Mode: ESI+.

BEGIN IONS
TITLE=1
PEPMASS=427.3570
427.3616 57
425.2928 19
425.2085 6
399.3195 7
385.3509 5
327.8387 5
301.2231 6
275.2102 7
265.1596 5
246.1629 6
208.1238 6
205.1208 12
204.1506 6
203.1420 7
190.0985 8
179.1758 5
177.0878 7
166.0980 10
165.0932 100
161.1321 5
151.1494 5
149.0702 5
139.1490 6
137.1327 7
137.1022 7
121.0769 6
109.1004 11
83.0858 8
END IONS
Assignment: Ion C29H47O2+, likely [M+H]+ of C29H46O2; structure open. A better scan would help confirm this. RT 10.2 min.
Assigned peaks: 83.0858 C6H11+; 109.1004 C8H13+; 137.1327 C10H17+; 139.1490 C10H19+; 151.1494 C11H19+; 161.1321 C12H17+; 165.0932 C10H13O2+; 385.3509 C27H45O+ (C2H2O lost); 427.3616 C29H47O2+ (precursor)
Chance of each structure for C29H46O2 [M+H]+: CC(C)=CCCC(C)=CCCC(C)CCCC1(C)CCc2c(C)c(O)c(C)c(C)c2O1 28%; Cc1c(C)c2c(c(C)c1O)CCC(C)(CCCC(C)CC=CC(C)C=CCC(C)C)O2 14%; C=CC(C(C)CCC=C(C)CCCC(C)C)C1(C)CCc2c(C)c(O)c(C)c(C)c2O1 9%; not listed 49%

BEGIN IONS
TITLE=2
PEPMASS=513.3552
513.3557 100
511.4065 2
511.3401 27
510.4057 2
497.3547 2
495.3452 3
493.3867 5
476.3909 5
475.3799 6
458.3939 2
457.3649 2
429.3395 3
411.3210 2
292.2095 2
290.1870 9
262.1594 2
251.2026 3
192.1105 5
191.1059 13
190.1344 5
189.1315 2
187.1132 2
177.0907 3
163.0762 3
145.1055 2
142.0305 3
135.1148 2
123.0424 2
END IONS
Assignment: Best ion formula, uncertain: C30H50NaO5+. A better scan would help confirm this. RT 10.2 min.

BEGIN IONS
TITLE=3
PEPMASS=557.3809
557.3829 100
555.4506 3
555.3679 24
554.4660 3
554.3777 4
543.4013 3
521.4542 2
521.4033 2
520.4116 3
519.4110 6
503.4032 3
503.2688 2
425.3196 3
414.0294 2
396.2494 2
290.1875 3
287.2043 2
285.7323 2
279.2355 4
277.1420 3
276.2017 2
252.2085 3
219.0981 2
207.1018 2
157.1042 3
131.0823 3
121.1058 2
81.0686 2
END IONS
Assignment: Best ion formula, uncertain: C32H54NaO6+. A better scan would help confirm this. RT 10.2 min.

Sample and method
Organism or sample type: Mus musculus
Instrument: maXis
Study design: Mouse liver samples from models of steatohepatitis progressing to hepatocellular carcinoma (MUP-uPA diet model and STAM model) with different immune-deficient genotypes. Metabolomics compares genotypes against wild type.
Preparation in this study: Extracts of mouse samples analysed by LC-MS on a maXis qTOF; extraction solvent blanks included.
Model: MUP-uPA
Genotype: Cd8a knockout
Study: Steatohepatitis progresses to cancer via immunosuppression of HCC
